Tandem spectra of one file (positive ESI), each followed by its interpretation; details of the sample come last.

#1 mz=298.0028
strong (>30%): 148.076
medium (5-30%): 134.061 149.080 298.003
Ranked ion formulas (unconfirmed): C13H10Cl2NO3+, score 0.25. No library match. Retention 1490 s.

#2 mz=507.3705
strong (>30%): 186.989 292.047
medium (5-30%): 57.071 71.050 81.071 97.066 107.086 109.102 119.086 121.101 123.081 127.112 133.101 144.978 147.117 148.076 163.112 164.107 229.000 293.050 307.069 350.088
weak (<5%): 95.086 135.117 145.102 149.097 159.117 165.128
Fragments with one fitting formula: 109.102 C8H13+, 107.086 C8H11+, 81.071 C6H9+. No formula scored well. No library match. Retention 1505 s.

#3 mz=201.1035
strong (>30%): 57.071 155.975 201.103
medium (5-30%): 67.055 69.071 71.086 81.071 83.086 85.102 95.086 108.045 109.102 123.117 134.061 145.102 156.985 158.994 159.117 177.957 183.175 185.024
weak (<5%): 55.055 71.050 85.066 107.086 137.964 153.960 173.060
Fragments with one fitting formula: 109.102 C8H13+, 108.045 C6H6NO+, 57.071 C4H9+. No formula scored well. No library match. Retention 1507 s.

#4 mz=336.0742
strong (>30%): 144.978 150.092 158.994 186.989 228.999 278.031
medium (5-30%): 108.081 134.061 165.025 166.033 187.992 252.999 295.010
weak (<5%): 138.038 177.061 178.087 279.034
Tentative composition C16H18NO3S2+. (p = 0.57). Retention 1507 s.

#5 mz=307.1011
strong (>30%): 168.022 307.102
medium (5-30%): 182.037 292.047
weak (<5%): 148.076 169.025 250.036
Ion C16H17ClFN2O+, likely [M+H]+ of C16H16ClFN2O; structure open. (p = 0.76). Retention 1526 s.

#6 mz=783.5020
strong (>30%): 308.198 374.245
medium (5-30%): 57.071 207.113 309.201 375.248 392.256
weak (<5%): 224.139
Tentative composition C42H67N6O8+. Another ion of the same compound would help confirm this. (p = 0.66). Retention 1534 s.

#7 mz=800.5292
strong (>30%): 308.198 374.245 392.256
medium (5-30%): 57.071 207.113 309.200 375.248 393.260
Ion C42H70N7O8+, likely [2M+NH4]+ of C21H33N3O4; structure open. Another ion of the same compound would help confirm this. (p = 0.70). Retention 1541 s.

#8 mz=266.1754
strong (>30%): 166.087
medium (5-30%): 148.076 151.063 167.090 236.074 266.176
Peaks explained: 166.087 C9H12NO2+, 148.076 C9H10NO+. [M+H]+ of C15H23NO3; a weak lead is 6-hydroxyhexyl 4-(dimethylamino)benzoate, CN(C)c1ccc(C(=O)OCCCCCCO)cc1 or something close to it. Class: Benzene and substituted derivatives. (p = 0.50). Retention 1544 s.
Chance of each structure for C15H23NO3 [M+H]+: 6-hydroxyhexyl 4-(dimethylamino)benzoate, CN(C)c1ccc(C(=O)OCCCCCCO)cc1 28%; 2-butoxyethyl 4-(dimethylamino)benzoate, CCCCOCCOC(=O)c1ccc(N(C)C)cc1 14%; CN(C)c1ccc(C(=O)OC(C)(C)C(C)(C)O)cc1 (in silico) 5%; other 53%

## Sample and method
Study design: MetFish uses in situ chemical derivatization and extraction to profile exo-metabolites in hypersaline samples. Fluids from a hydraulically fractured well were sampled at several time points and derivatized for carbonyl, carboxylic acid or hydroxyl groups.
Run type: blank
Method: hydroxyl derivatization
Project: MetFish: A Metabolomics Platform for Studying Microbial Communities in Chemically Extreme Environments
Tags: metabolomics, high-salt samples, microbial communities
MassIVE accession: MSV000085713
